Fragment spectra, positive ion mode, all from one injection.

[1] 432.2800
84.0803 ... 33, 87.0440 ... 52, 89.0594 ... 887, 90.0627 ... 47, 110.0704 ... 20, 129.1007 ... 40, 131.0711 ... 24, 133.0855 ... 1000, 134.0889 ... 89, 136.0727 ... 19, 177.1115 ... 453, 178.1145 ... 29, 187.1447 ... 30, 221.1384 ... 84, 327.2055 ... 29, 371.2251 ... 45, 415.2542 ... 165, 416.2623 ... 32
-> Likely Nonaethylene glycol, OCCOCCOCCOCCOCCOCCOCCOCCOCCO (C18H38O10, [M+NH4]+). It comes off at 178 s.
Peaks:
- 87.0440 C4H7O2+
- 89.0594 C4H9O2+ (*CCOCCO)
- 133.0855 C6H13O3+ (*CCOCCOCCO)
- 177.1115 C8H17O4+ (*CCOCCOCCOCCO)
- 221.1384 C10H21O5+ (*CCOCCOCCOCCOCCO)
- 371.2251 C16H35O9+ (*OCCOCCOCCOCCOCCOCCOCCOCCO)
- 415.2542 C18H39O10+ loss of NH3
Candidates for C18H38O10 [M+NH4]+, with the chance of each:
- Nonaethylene glycol, OCCOCCOCCOCCOCCOCCOCCOCCOCCO 87%
- not listed 13%

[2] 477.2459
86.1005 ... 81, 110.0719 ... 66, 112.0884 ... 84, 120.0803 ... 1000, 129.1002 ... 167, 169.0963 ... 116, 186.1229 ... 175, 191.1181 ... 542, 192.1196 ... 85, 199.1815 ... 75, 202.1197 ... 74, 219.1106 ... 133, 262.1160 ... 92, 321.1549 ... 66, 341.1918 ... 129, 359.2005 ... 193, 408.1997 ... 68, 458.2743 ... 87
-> By mass alone: 120.0803 C8H10N+. Possible markers: 120.0803 (phenylalanine immonium). It comes off at 184 s.

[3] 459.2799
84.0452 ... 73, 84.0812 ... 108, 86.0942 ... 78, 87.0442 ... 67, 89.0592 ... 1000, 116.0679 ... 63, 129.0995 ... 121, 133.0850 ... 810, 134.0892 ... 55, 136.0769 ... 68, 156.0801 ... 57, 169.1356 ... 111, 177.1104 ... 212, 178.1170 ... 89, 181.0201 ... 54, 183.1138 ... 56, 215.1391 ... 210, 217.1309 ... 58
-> By mass alone: 156.0801 C11H10N+, 89.0592 C4H9O2+, 87.0442 C4H7O2+, 84.0812 C5H10N+. Possible markers: 89.0592 (polyethylene glycol unit). It comes off at 186 s.

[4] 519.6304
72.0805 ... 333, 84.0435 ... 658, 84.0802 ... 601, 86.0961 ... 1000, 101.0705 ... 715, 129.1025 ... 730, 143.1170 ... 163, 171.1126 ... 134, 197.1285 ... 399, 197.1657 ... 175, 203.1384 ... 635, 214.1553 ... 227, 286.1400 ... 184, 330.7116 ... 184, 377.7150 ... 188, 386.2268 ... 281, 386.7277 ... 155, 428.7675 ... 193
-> By mass alone: 129.1025 C6H13N2O+, 101.0705 C4H9N2O+, 86.0961 C5H12N+, 84.0802 C5H10N+, 84.0435 C4H6NO+, 72.0805 C4H10N+. Possible markers: 86.0961 (leucine or isoleucine immonium), 84.0802 (lysine or pipecolate immonium), 84.0435 (glutamate or glutamine fragment). It comes off at 189 s.

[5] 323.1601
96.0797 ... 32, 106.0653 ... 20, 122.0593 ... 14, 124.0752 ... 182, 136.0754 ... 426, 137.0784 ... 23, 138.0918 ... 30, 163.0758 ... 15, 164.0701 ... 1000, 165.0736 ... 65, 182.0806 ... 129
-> Ion formula probably C16H23N2O5+. It comes off at 189 s.
Peaks:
- 124.0752 C7H10NO+ loss of C9H13NO4
- 136.0754 C8H10NO+ loss of C8H13NO4
- 164.0701 C9H10NO2+ loss of C7H13NO3
- 182.0806 C9H12NO3+ loss of C7H11NO2

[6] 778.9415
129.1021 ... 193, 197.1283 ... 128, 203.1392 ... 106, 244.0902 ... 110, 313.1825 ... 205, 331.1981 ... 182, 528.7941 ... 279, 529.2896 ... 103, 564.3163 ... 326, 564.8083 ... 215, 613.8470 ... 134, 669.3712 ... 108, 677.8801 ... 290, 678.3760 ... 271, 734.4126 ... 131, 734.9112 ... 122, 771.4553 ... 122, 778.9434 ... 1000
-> By mass alone: 129.1021 C6H13N2O+. It comes off at 189 s.

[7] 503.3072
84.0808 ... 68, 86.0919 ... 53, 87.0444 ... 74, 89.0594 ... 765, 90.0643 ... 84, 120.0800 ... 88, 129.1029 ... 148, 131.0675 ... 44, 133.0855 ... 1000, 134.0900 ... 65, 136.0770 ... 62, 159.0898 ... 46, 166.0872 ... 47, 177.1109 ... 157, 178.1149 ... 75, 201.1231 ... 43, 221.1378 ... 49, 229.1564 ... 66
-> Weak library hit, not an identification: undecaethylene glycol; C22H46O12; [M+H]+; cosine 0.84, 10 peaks. By mass alone: 133.0855 C6H13O3+, 120.0800 C8H10N+, 89.0594 C4H9O2+, 87.0444 C4H7O2+, 84.0808 C5H10N+. Possible markers: 133.0855 (polyethylene glycol unit), 89.0594 (polyethylene glycol unit). It comes off at 192 s.

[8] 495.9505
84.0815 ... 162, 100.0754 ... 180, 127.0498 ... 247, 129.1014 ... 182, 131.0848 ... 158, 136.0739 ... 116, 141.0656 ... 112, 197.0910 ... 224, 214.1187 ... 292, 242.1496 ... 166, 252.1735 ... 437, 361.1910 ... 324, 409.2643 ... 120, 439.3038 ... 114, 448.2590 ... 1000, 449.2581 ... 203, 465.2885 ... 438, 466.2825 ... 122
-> By mass alone: 141.0656 C6H9N2O2+, 131.0848 C10H11+, 127.0498 C5H7N2O2+, 100.0754 C5H10NO+. It comes off at 193 s.

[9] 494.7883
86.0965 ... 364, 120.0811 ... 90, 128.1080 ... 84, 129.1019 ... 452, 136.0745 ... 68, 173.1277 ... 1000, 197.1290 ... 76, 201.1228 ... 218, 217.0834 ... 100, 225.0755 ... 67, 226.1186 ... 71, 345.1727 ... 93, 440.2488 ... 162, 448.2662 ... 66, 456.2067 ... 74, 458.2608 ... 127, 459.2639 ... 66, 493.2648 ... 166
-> By mass alone: 129.1019 C6H13N2O+, 120.0811 C8H10N+, 86.0965 C5H12N+. Possible markers: 86.0965 (leucine or isoleucine immonium). It comes off at 196 s.

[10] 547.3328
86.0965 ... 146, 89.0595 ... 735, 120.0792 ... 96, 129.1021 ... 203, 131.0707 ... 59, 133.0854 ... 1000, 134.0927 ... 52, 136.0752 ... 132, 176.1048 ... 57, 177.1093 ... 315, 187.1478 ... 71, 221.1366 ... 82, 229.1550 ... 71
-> By mass alone: 136.0752 C8H10NO+, 133.0854 C6H13O3+, 129.1021 C6H13N2O+, 89.0595 C4H9O2+, 86.0965 C5H12N+. Possible markers: 133.0854 (polyethylene glycol unit), 89.0595 (polyethylene glycol unit). It comes off at 199 s.

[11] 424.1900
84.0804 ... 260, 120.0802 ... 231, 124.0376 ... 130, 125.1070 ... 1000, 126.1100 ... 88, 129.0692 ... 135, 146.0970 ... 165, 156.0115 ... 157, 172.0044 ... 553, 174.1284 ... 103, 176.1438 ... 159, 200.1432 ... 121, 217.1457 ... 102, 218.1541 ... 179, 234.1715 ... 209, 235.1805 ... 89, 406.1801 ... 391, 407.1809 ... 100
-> Likely formula C20H29N3O5S ([M+H]+, ion C20H30N3O5S+). It comes off at 200 s.
Peaks:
- 84.0804 C5H10N+
- 120.0802 C8H10N+
- 125.1070 C7H13N2+
- 129.0692 C10H9+
- 156.0115 C6H6NO2S+
- 200.1432 C14H18N+
- 217.1457 C14H19NO+•
- 218.1541 C14H20NO+
- 234.1715 C14H22N2O+•
- 235.1805 C14H23N2O+ loss of C6H7NO4S
- 406.1801 C20H28N3O4S+ loss of H2O

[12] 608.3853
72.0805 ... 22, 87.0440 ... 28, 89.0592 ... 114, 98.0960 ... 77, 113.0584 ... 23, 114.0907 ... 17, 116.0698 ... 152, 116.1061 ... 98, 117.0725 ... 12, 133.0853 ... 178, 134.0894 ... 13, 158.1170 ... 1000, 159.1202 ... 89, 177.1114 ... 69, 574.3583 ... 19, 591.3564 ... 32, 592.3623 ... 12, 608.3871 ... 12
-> The ion is C26H58NO14+. Likely class: Organooxygen compounds. This scan alone may not settle the call. It comes off at 203 s.
Peaks:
- 89.0592 C4H9O2+
- 133.0853 C6H13O3+
- 158.1170 C8H16NO2+
- 177.1114 C8H17O4+

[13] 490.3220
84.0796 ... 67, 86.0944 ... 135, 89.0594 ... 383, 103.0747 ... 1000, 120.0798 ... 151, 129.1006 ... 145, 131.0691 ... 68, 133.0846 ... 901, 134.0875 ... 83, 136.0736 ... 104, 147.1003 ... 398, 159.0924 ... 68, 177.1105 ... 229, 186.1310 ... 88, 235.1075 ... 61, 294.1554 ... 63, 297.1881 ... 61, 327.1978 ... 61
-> By mass alone: 120.0798 C8H10N+, 89.0594 C4H9O2+. Possible markers: 120.0798 (phenylalanine immonium), 89.0594 (polyethylene glycol unit). It comes off at 204 s.

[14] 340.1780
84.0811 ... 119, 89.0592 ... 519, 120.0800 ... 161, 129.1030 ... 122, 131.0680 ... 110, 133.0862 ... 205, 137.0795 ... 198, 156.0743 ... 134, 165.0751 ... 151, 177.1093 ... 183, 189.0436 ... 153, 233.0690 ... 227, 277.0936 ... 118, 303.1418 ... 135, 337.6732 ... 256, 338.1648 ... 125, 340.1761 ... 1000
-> By mass alone: 133.0862 C6H13O3+, 120.0800 C8H10N+, 89.0592 C4H9O2+, 84.0811 C5H10N+. Possible markers: 133.0862 (polyethylene glycol unit), 120.0800 (phenylalanine immonium), 89.0592 (polyethylene glycol unit). It comes off at 207 s.

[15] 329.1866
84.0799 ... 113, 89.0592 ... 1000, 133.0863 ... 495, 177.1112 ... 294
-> Likely formula C19H24N2O3 ([M+H]+, ion C19H25N2O3+). This scan alone may not settle the call. It comes off at 207 s.
Peaks:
- 84.0799 C5H10N+
Candidates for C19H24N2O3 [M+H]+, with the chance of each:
- COc1ccc(OCC(=O)NCCc2ccc(N(C)C)cc2)cc1 9%
- COc1ccccc1OCC(=O)NCCc1ccc(N(C)C)cc1 3%
- not listed 88%

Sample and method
Organism: Homo sapiens
Mass spectrometer: maXis
Preparation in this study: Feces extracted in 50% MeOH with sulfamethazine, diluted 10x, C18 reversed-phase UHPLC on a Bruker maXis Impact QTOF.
Run details: material: feces; extract: 50% methanol; method: C18 RP-UHPLC, Bruker maXis Impact; treatment: with buffer; clinical group: HIV infection with opioid and methamphetamine addiction
Title: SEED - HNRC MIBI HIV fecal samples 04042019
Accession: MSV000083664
